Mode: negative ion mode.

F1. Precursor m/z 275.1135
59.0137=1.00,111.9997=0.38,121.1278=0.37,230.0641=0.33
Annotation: Ion formula probably C12H19O7-. The spectrum may be mixed. Observed at 1627 s. Collision energy 30.

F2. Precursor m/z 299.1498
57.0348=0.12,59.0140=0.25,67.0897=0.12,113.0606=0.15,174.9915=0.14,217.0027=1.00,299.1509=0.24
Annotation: Ion formula probably C15H23O6-. This ion alone may not settle the call. Some main peaks are unassigned, so the spectrum may be mixed. The spectrum may be mixed. Observed at 1626 s. Collision energy 30.

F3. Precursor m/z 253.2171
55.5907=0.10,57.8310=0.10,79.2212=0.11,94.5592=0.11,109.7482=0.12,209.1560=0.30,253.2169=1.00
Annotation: Ion formula C16H29O2-; adduct and structure open. This scan alone may not settle the call. The spectrum may be mixed. Observed at 1627 s. Collision energy 30.

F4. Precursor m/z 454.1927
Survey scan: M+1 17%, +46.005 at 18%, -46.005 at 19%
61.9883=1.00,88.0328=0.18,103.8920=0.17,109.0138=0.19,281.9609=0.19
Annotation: Ion formula probably C18H32NO12-. (p = 0.54). Observed at 1626 s. Collision energy 30.

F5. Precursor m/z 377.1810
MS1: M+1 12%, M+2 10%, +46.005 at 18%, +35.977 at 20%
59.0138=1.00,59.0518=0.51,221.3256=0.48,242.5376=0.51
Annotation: Ion formula probably C17H29O9-. This scan alone may not settle the call. Some main peaks are unassigned, so the spectrum may be mixed. Observed at 1625 s. Collision energy 30.

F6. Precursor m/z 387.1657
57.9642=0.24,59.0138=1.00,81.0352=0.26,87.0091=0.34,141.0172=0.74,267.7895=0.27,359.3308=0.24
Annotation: Ion formula probably C18H27O9-. This scan alone may not settle the call. (p = 0.88) The spectrum may be mixed. Observed at 1626 s. Collision energy 30.

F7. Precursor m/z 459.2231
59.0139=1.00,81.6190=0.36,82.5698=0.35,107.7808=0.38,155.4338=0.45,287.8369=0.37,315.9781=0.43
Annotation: Ion formula probably C22H35O10-. This scan alone may not settle the call. Some main peaks are unassigned, so the spectrum may be mixed. The spectrum may be mixed. Observed at 1626 s. Collision energy 30.

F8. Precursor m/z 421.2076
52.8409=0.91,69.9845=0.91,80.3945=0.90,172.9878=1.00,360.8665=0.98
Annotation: Ion formula probably C19H33O10-. This scan alone may not settle the call. Some main peaks are unassigned, so the spectrum may be mixed. The spectrum may be mixed. Observed at 1626 s. Collision energy 30.

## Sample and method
Organism or sample type: Caenorhabditis elegans
Mass spectrometer: Thermo Orbitrap ID-X Tribrid
Study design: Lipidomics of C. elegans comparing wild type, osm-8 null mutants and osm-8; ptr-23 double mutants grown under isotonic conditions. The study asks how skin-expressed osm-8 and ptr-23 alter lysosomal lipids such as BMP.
Time: day 1 adult
Method: negative mode lipidomics, C18
Medium: NGM plates with OP50, 51 mM NaCl
Genotype: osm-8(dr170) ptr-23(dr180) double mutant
Material: whole worms (day 1 adults)
Dataset: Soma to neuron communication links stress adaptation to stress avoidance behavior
